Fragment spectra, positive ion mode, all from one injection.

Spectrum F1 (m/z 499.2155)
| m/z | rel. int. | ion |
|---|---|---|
| 499.2153 | 100 | C22H36NaO11+ (precursor) |
| 455.2258 | 40 | C21H36NaO9+ (CO2 lost) |
| 413.2154 | 14 | C19H34NaO8+ (C3H2O3 lost) |
| 251.1619 | 10 | C13H24NaO3+ |
| 163.0392 | 5 | C9H7O3+ |
| 81.0701 | 2 | C6H9+ |
| 481.2040 | 2 | C22H34NaO10+ (H2O lost) |
| 93.0707 | 1 |  |
| 381.1892 | 1 |  |
| 95.0500 | 1 |  |
Best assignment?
Ion C22H36NaO11+, likely [M+Na]+ of C22H36O11; structure open. Retention 10.0 min.

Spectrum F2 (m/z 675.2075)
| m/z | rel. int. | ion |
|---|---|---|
| 331.0814 | 100 | C17H15O7+ |
| 315.0496 | 35 | C16H11O7+ |
| 329.0656 | 16 | C17H13O7+ |
| 328.1307 | 15 | C19H20O5+• |
| 270.0523 | 10 | C15H10O5+• |
| 316.0578 | 6 |  |
| 373.0925 | 6 | C19H17O8+ |
| 153.0184 | 6 | C7H5O4+ |
| 310.1195 | 4 |  |
| 287.0547 | 3 |  |
What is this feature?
Tentative composition C36H35O13+. Retention 9.5 min.

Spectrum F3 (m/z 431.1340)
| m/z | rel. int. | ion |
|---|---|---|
| 313.0703 | 100 | C17H13O6+ |
| 413.1238 | 66 | C22H21O8+ (H2O lost) |
| 351.0869 | 60 | C20H15O6+ (C2H8O3 lost) |
| 395.1132 | 58 | C22H19O7+ (2 H2O lost) |
| 327.0862 | 50 | C18H15O6+ |
| 369.0974 | 48 | C20H17O7+ (C2H6O2 lost) |
| 336.0629 | 32 | C19H12O6+• |
| 357.0975 | 24 | C19H17O7+ (C3H6O2 lost) |
| 301.0704 | 23 | C16H13O6+ |
| 339.0868 | 23 | C19H15O6+ (C3H8O3 lost) |
Best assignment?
[M+H]+ of C22H22O9; a weak lead is Torosaflavone B, COc1ccc(-c2cc(=O)c3c(O)c(C4CC(O)C(O)C(C)O4)c(O)cc3o2)cc1O or something close to it. Likely class: Flavonoids. Retention 10.0 min.
Candidates for C22H22O9 [M+H]+, with the chance of each: Alternanthin, COc1cc(-c2cc(=O)c3c(O)c(C4CC(O)C(O)C(C)O4)c(O)cc3o2)ccc1O 16%; Torosaflavone B, COc1ccc(-c2cc(=O)c3c(O)c(C4CC(O)C(O)C(C)O4)c(O)cc3o2)cc1O 6%; something else 78%

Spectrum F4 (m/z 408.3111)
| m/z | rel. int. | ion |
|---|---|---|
| 282.2062 | 100 | C16H28NO3+ |
| 408.3117 | 83 | C24H42NO4+ (precursor) |
| 70.0655 | 27 | C4H8N+ |
| 254.1752 | 12 | C14H24NO3+ |
| 236.1646 | 7 | C14H22NO2+ |
| 367.1797 | 6 |  |
| 254.2112 | 3 |  |
| 83.0857 | 3 |  |
| 81.0701 | 3 |  |
| 93.0700 | 2 |  |
Identity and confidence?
Tentative composition C24H42NO4+. Retention 9.7 min.

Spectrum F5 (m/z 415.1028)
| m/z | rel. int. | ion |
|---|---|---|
| 337.0709 | 100 | C19H13O6+ (C2H6O3 lost) |
| 323.0553 | 99 | C18H11O6+ (C3H8O3 lost) |
| 397.0924 | 73 | C21H17O8+ (H2O lost) |
| 299.0547 | 67 | C16H11O6+ |
| 355.0819 | 49 | C19H15O7+ (C2H4O2 lost) |
| 313.0704 | 39 | C17H13O6+ |
| 415.1024 | 35 | C21H19O9+ (precursor) |
| 379.0819 | 30 | C21H15O7+ (2 H2O lost) |
| 341.0664 | 28 | C18H13O7+ (C3H6O2 lost) |
| 207.0292 | 27 | C10H7O5+ |
Annotation?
Ion C21H19O9+, likely [M+H]+ of C21H18O9; structure open. Retention 9.7 min.

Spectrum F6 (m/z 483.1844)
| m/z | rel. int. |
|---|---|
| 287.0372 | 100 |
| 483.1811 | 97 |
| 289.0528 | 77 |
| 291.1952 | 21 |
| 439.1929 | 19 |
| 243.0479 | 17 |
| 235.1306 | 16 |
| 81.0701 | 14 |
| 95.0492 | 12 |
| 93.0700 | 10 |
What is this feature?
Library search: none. Formula candidates: C21H32NaO11+ (score 0.39, explains 96%); C27H31O6S+ (score 0.22, explains 91%). Fragments with one fitting formula: 95.0492 C6H7O+, 93.0700 C7H9+, 81.0701 C6H9+. Retention 10.0 min.

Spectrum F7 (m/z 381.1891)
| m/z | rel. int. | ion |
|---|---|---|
| 347.1835 | 100 |  |
| 275.2004 | 76 |  |
| 221.0788 | 64 | C10H14NaO4+ |
| 81.0701 | 42 | C6H9+ |
| 105.0699 | 39 | C8H9+ |
| 119.0856 | 33 | C9H11+ |
| 93.0700 | 32 | C7H9+ |
| 91.0543 | 31 | C7H7+ |
| 133.1013 | 31 | C10H13+ |
| 145.1013 | 30 | C11H13+ |
Annotation?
Tentative composition C18H30NaO7+. Another ion of the same compound would help confirm this. Retention 9.9 min.

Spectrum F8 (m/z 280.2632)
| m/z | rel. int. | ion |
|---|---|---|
| 280.2634 | 100 | C18H34NO+ (precursor) |
| 81.0701 | 16 | C6H9+ |
| 95.0857 | 13 | C7H11+ |
| 79.0545 | 11 | C6H7+ |
| 250.2534 | 8 | C17H32N+ (CH2O lost) |
| 93.0700 | 8 | C7H9+ |
| 82.0653 | 7 | C5H8N+ |
| 223.0943 | 7 |  |
| 91.0543 | 7 | C7H7+ |
| 83.0858 | 6 | C6H11+ |
What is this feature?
A weak lead: SPB 18:2;O2, C18H35NO2, [M+H-H2O]+. Retention 9.9 min.

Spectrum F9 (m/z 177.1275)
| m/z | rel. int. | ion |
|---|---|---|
| 145.0285 | 100 |  |
| 177.1276 | 94 | C12H17O+ (precursor) |
| 117.0336 | 56 |  |
| 159.1171 | 39 | C12H15+ (H2O lost) |
| 93.0700 | 31 | C7H9+ (C5H8O lost) |
| 133.1013 | 25 | C10H13+ (C2H4O lost) |
| 149.0599 | 23 |  |
| 89.0387 | 22 | C7H5+ (C5H12O lost) |
| 81.0701 | 20 | C6H9+ (C6H8O lost) |
| 131.0856 | 18 | C10H11+ (C2H6O lost) |
Best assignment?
Composition C12H17O+; not identified further. Retention 9.7 min.

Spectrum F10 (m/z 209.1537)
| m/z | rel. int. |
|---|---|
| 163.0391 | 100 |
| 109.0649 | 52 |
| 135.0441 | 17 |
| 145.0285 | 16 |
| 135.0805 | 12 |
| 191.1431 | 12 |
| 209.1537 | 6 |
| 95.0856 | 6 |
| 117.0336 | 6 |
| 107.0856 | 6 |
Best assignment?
Composition C13H21O2+; not identified further. This scan alone may not settle the call. Some main peaks are unassigned, so the spectrum may be mixed. Retention 9.7 min.

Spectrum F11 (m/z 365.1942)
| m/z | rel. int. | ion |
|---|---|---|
| 365.1930 | 100 | C18H30NaO6+ (precursor) |
| 347.1839 | 16 | C18H28NaO5+ (H2O lost) |
| 81.0701 | 10 | C6H9+ |
| 273.1845 | 9 | C18H25O2+ (H5NaO4 lost) |
| 93.0701 | 6 | C7H9+ |
| 319.1450 | 6 |  |
| 79.0545 | 6 | C6H7+ |
| 119.0857 | 5 | C9H11+ |
| 105.0700 | 5 | C8H9+ |
| 91.0544 | 5 | C7H7+ |
What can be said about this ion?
Tentative composition C18H30NaO6+. Retention 9.8 min.

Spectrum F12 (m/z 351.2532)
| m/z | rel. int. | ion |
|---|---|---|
| 259.2057 | 100 | C18H27O+ (C3H8O3 lost) |
| 93.0700 | 60 | C7H9+ |
| 119.0857 | 52 | C9H11+ |
| 147.1171 | 51 | C11H15+ |
| 133.1012 | 48 | C10H13+ |
| 105.0700 | 45 | C8H9+ |
| 351.2529 | 45 | C21H35O4+ (precursor) |
| 81.0701 | 42 | C6H9+ |
| 91.0543 | 41 | C7H7+ |
| 107.0857 | 41 | C8H11+ |
What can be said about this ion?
Ion C21H35O4+, likely [M+H]+ of C21H34O4; structure open. Retention 9.9 min.

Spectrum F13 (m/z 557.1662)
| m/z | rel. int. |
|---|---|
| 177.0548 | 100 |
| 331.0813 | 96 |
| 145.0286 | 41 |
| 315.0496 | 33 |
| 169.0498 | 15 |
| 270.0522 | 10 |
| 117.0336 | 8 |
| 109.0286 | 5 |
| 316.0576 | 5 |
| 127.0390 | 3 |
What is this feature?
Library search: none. Formula candidates: C28H29O12+ (score 0.89, explains 100%). If right, neutral C28H28O12, [M+H]+. Assuming C28H29O12+: peaks explained: 331.0813 C17H15O7+, 315.0496 C16H11O7+, 177.0548 C10H9O3+, 169.0498 C8H9O4+, 145.0286 C9H5O2+, 117.0336 C8H5O+, 109.0286 C6H5O2+. Retention 9.7 min.

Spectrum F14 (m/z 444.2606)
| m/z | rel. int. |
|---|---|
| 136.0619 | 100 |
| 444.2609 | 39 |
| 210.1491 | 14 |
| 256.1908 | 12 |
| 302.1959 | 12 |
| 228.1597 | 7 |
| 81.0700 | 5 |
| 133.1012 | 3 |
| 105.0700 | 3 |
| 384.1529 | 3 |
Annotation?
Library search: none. No formula scored well. Fragments with one fitting formula: 136.0619 C5H6N5+, 81.0700 C6H9+. Retention 9.7 min.

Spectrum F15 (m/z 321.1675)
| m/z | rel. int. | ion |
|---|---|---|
| 161.0600 | 100 | C10H9O2+ |
| 321.1674 | 99 | C16H26NaO5+ (precursor) |
| 201.0544 | 41 |  |
| 205.0498 | 32 |  |
| 175.0756 | 30 | C11H11O2+ |
| 247.0601 | 21 |  |
| 275.2004 | 14 |  |
| 229.0497 | 13 |  |
| 143.0493 | 13 | C10H7O+ |
| 107.0856 | 12 | C8H11+ |
Which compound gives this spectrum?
Ion C16H26NaO5+, likely [M+Na]+ of C16H26O5; structure open. This scan alone may not settle the call. Retention 10.0 min.
Candidates for C16H26O5 [M+Na]+, with the chance of each: CC1CCC2C(C)C(O)OC3OC4(C)CCC1C32COO4 8%; Artemether, COC1OC2OC3(C)CCC4C(C)CCC(C1C)C24OO3 5%; something else 87%

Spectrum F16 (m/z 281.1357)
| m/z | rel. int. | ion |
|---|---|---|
| 281.1358 | 100 | C13H22NaO5+ (precursor) |
| 223.0944 | 21 | C10H16NaO4+ (C3H6O lost) |
| 263.1255 | 6 | C13H20NaO4+ (H2O lost) |
| 193.0836 | 4 | C9H14NaO3+ (C4H8O2 lost) |
| 81.0701 | 3 | C6H9+ |
| 95.0856 | 3 | C7H11+ |
| 91.0543 | 2 | C7H7+ |
| 79.0544 | 2 | C6H7+ |
| 109.1013 | 1 | C8H13+ |
| 93.0699 | 1 | C7H9+ |
Identity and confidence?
Tentative composition C13H22NaO5+. Retention 9.9 min.

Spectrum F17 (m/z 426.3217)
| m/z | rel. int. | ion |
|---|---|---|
| 256.1909 | 100 | C14H26NO3+ |
| 210.1491 | 65 | C12H20NO2+ |
| 228.1598 | 42 | C12H22NO3+ |
| 81.0701 | 32 | C6H9+ |
| 274.2012 | 24 | C14H28NO4+ |
| 426.3217 | 23 | C24H44NO5+ (precursor) |
| 319.2268 | 18 |  |
| 252.1595 | 15 | C14H22NO3+ |
| 380.2824 | 12 |  |
| 282.2058 | 9 | C16H28NO3+ |
Best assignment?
Tentative composition C24H44NO5+. Retention 9.5 min.

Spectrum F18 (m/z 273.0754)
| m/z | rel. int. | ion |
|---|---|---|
| 153.0184 | 100 | C7H5O4+ |
| 273.0757 | 89 | C15H13O5+ (precursor) |
| 147.0442 | 50 | C9H7O2+ |
| 145.1012 | 13 |  |
| 119.0493 | 13 | C8H7O+ |
| 255.1750 | 12 |  |
| 131.0857 | 10 |  |
| 91.0543 | 10 | C7H7+ |
| 105.0700 | 9 | C8H9+ |
| 119.0856 | 9 |  |
Best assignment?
[M+H]+ of C15H12O5; probably naringenin, O=C1CC(c2ccc(O)cc2)Oc2cc(O)cc(O)c21 or a near isomer. Retention 9.9 min.
Candidates for C15H12O5 [M+H]+, with the chance of each: naringenin, O=C1CC(c2ccc(O)cc2)Oc2cc(O)cc(O)c21 45%; Naringenin chalcone, O=C(C=Cc1ccc(O)cc1)c1c(O)cc(O)cc1O 21%; something else 34%

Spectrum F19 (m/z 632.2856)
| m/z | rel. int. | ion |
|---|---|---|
| 485.2324 | 100 | C23H37N2O7S+ |
| 467.2218 | 28 |  |
| 364.1948 | 26 | C20H30NO3S+ |
| 76.0219 | 23 | C2H6NS+ |
| 162.0222 | 20 | C5H8NO3S+ |
| 179.0486 | 19 |  |
| 116.0167 | 15 | C4H6NOS+ |
| 81.0701 | 14 | C6H9+ |
| 346.1838 | 13 |  |
| 321.1519 | 13 | C18H25O3S+ |
Annotation?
Ion C28H46N3O11S+, likely [M+H]+ of C28H45N3O11S; structure open. Likely class: Carboxylic acids and derivatives. This scan alone may not settle the call. Retention 9.6 min.

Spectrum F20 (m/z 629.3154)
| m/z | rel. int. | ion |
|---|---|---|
| 629.3149 | 100 | C29H50NaO13+ (precursor) |
| 585.3252 | 31 | C28H50NaO11+ (CO2 lost) |
| 363.2511 | 20 | C20H36NaO4+ |
| 381.2614 | 16 | C20H38NaO5+ |
| 289.0528 | 14 | C9H14NaO9+ |
| 543.3145 | 11 | C26H48NaO10+ (C3H2O3 lost) |
| 245.0633 | 5 | C8H14NaO7+ |
| 385.1837 | 3 | C17H30NaO8+ |
| 81.0714 | 2 |  |
| 555.3149 | 1 | C27H48NaO10+ (C2H2O3 lost) |
Best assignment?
Tentative composition C29H50NaO13+. This scan alone may not settle the call. Retention 9.7 min.

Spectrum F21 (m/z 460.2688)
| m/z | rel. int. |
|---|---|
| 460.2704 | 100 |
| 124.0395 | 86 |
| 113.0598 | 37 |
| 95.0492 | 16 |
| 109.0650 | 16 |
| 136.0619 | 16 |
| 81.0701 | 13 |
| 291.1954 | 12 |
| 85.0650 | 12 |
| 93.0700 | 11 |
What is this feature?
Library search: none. Formula candidates: C26H38NO6+ (score 0.71, explains 94%). Assuming C26H38NO6+: main product ions: 291.1954 C18H27O3+, 124.0395 C6H6NO2+, 113.0598 C6H9O2+, 109.0650 C7H9O+, 95.0492 C6H7O+, 93.0700 C7H9+, 85.0650 C5H9O+, 81.0701 C6H9+. Retention 10.0 min.

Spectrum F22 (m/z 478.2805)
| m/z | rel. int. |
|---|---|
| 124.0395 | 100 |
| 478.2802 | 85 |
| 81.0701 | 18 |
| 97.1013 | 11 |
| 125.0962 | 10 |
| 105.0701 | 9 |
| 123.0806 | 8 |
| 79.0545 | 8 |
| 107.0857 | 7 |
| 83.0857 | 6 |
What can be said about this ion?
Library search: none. Formula candidates: C26H40NO7+ (score 0.79, explains 93%). Assuming C26H40NO7+: fragments: 125.0962 C8H13O+, 124.0395 C6H6NO2+, 123.0806 C8H11O+, 107.0857 C8H11+, 105.0701 C8H9+, 97.1013 C7H13+, 83.0857 C6H11+, 81.0701 C6H9+, 79.0545 C6H7+. Retention 9.5 min.

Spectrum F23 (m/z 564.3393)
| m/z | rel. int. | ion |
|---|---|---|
| 81.0701 | 100 | C6H9+ |
| 93.0700 | 79 | C7H9+ |
| 275.2004 | 75 | C18H27O2+ |
| 107.0857 | 57 | C8H11+ |
| 339.1809 | 54 |  |
| 135.1170 | 54 | C10H15+ |
| 79.0545 | 53 | C6H7+ |
| 91.0543 | 52 | C7H7+ |
| 136.0620 | 52 |  |
| 127.0391 | 50 | C6H7O3+ |
Best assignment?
Ion C27H50NO11+, likely [M+NH4]+ of C27H46O11; structure open. Retention 9.8 min.

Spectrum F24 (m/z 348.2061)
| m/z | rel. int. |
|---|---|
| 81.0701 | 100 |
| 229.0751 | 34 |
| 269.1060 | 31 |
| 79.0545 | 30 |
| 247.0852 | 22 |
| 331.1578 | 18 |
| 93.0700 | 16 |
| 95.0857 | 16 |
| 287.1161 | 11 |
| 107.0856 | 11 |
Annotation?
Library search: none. No formula scored well. Fragments with one fitting formula: 107.0856 C8H11+, 95.0857 C7H11+, 93.0700 C7H9+, 81.0701 C6H9+, 79.0545 C6H7+. Retention 9.7 min.

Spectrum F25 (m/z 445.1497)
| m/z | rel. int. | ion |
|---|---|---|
| 177.0549 | 100 | C10H9O3+ |
| 145.0286 | 56 | C9H5O2+ |
| 117.0336 | 14 | C8H5O+ |
| 136.0620 | 11 |  |
| 149.0600 | 6 | C9H9O2+ |
| 251.0917 | 6 | C13H15O5+ |
| 89.0386 | 5 | C7H5+ |
| 196.1339 | 4 |  |
| 329.1021 | 4 |  |
| 311.0932 | 3 |  |
Which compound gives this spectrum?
Tentatively Diferuloyl glycerol, COc1cc(C=CC(=O)OCC(O)COC(=O)C=Cc2ccc(O)c(OC)c2)ccc1O (C23H24O9, [M+H]+). Likely class: Cinnamic acids and derivatives. Retention 10.0 min.
Candidates for C23H24O9 [M+H]+, with the chance of each: Diferuloyl glycerol, COc1cc(C=CC(=O)OCC(O)COC(=O)C=Cc2ccc(O)c(OC)c2)ccc1O 59%; 1,2-diferuloyl-glycerol, COc1cc(C=CC(=O)OCC(CO)OC(=O)C=Cc2ccc(O)c(OC)c2)ccc1O 26%; something else 15%

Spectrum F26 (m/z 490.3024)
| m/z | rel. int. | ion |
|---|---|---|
| 136.0620 | 100 | C5H6N5+ |
| 490.3006 | 25 | C25H40N5O5+ (precursor) |
| 291.1953 | 14 | C18H27O3+ |
| 81.0701 | 8 | C6H9+ |
| 121.0649 | 6 | C8H9O+ |
| 97.1013 | 3 |  |
| 125.0963 | 3 |  |
| 376.2492 | 3 |  |
| 119.0857 | 2 |  |
| 83.0857 | 2 |  |
What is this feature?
Ion C25H40N5O5+, likely [M+H]+ of C25H39N5O5; structure open. Retention 9.6 min.

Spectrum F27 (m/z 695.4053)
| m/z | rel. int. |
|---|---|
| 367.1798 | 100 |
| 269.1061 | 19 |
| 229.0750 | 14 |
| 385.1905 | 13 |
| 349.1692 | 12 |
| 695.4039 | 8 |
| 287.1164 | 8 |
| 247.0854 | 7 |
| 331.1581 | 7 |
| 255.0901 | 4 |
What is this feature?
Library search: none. Formula candidates: C34H65O10P2+ (score 0.17, explains 100%). Retention 9.7 min.

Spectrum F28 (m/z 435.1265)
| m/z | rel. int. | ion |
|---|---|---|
| 435.1267 | 100 | C19H24NaO10+ (precursor) |
| 391.1371 | 53 | C18H24NaO8+ (CO2 lost) |
| 291.1955 | 11 |  |
| 349.1272 | 7 | C16H22NaO7+ (C3H2O3 lost) |
| 81.0338 | 6 | C5H5O+ |
| 271.0421 | 6 | C9H12NaO8+ |
| 127.0390 | 4 | C6H7O3+ |
| 227.0528 | 3 | C8H12NaO6+ |
| 81.0701 | 3 | C6H9+ |
| 273.1843 | 3 |  |
Identity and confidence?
[M+Na]+ of C19H24O10; a weak lead is C=CCc1ccc(OC2OC(COC(=O)CC(=O)O)C(O)C(O)C2O)c(OC)c1 or something close to it. Retention 10.0 min.
Candidates for C19H24O10 [M+Na]+, with the chance of each: C=CCc1ccc(OC2OC(COC(=O)CC(=O)O)C(O)C(O)C2O)c(OC)c1 30%; something else 70%

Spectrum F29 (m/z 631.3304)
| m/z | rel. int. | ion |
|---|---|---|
| 631.3306 | 100 | C29H52NaO13+ (precursor) |
| 587.3411 | 47 | C28H52NaO11+ (CO2 lost) |
| 545.3298 | 12 | C26H50NaO10+ (C3H2O3 lost) |
| 383.2771 | 9 | C20H40NaO5+ |
| 569.3309 | 3 | C28H50NaO10+ (CH2O3 lost) |
| 527.3182 | 3 | C26H48NaO9+ |
| 613.3195 | 3 | C29H50NaO12+ (H2O lost) |
| 365.2676 | 2 |  |
| 289.0527 | 2 | C9H14NaO9+ |
| 425.0868 | 1 |  |
What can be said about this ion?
Ion C29H52NaO13+, likely [M+Na]+ of C29H52O13; structure open. Retention 9.8 min.

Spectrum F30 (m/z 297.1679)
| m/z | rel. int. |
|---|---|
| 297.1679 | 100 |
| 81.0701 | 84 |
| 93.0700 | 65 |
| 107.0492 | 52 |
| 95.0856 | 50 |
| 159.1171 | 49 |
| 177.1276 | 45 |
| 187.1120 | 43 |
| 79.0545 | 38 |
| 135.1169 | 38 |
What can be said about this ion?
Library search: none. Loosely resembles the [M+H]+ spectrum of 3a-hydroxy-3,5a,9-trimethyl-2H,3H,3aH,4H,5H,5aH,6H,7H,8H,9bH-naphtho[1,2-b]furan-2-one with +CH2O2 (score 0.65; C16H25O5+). Formula candidates: C14H26NaO5+ (score 0.28, explains 100%). Fragments with one fitting formula: 159.1171 C12H15+, 135.1169 C10H15+, 107.0492 C7H7O+, 95.0856 C7H11+, 93.0700 C7H9+, 81.0701 C6H9+, 79.0545 C6H7+. Retention 9.7 min.

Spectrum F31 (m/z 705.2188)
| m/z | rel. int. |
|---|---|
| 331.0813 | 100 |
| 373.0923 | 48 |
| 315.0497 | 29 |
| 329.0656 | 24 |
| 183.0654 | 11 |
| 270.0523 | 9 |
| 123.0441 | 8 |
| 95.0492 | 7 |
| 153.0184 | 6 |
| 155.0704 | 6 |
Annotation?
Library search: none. Formula candidates: C37H37O14+ (score 0.62, explains 100%); C25H41N2O21+ (score 0.08, explains 100%). If right, neutral C37H36O14, [M+H]+. Assuming C37H37O14+: fragments: 373.0923 C19H17O8+, 331.0813 C17H15O7+, 329.0656 C17H13O7+, 315.0497 C16H11O7+, 183.0654 C9H11O4+, 155.0704 C8H11O3+, 153.0184 C7H5O4+, 123.0441 C7H7O2+, 95.0492 C6H7O+. Retention 9.7 min.

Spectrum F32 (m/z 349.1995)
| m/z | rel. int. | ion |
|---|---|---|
| 349.1990 | 100 | C18H30NaO5+ (precursor) |
| 275.2005 | 34 | C18H27O2+ (H3NaO3 lost) |
| 105.0700 | 33 | C8H9+ |
| 145.1014 | 33 | C11H13+ |
| 257.1902 | 28 | C18H25O+ (H5NaO4 lost) |
| 81.0701 | 27 | C6H9+ |
| 107.0856 | 27 | C8H11+ |
| 133.1013 | 27 | C10H13+ |
| 119.0857 | 25 | C9H11+ |
| 91.0544 | 25 | C7H7+ |
Best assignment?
Ion C18H30NaO5+, likely [M+Na]+ of C18H30O5; structure open. Retention 9.8 min.

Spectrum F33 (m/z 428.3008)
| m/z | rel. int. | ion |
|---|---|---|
| 198.1127 | 100 | C10H16NO3+ |
| 152.1072 | 54 | C9H14NO+ |
| 428.3026 | 51 | C23H42NO6+ (precursor) |
| 382.2587 | 32 | C21H36NO5+ (C2H6O lost) |
| 81.0701 | 23 | C6H9+ |
| 124.1122 | 17 | C8H14N+ |
| 336.2534 | 16 | C20H34NO3+ (C3H8O3 lost) |
| 309.2295 | 12 | C18H31NO3+• |
| 275.2006 | 12 |  |
| 293.2110 | 11 | C18H29O3+ |
Annotation?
Tentative composition C23H42NO6+. Retention 9.8 min.

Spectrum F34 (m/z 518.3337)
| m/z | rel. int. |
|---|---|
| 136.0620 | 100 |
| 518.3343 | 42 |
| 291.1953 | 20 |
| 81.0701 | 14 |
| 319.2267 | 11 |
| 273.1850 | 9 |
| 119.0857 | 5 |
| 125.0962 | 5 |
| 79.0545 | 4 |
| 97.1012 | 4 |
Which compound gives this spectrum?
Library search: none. Formula candidates: C27H44N5O5+ (score 0.12, explains 100%). Fragments with one fitting formula: 136.0620 C5H6N5+, 119.0857 C9H11+, 81.0701 C6H9+. Retention 10.0 min.

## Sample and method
Source given for the study: Solanum lycopersicum
Instrument: Q Exactive
Extract: methanol-water (1:1)
Method: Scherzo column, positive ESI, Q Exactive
Material: soil
Study: Tomato Endophyte Positive Mode
Accession: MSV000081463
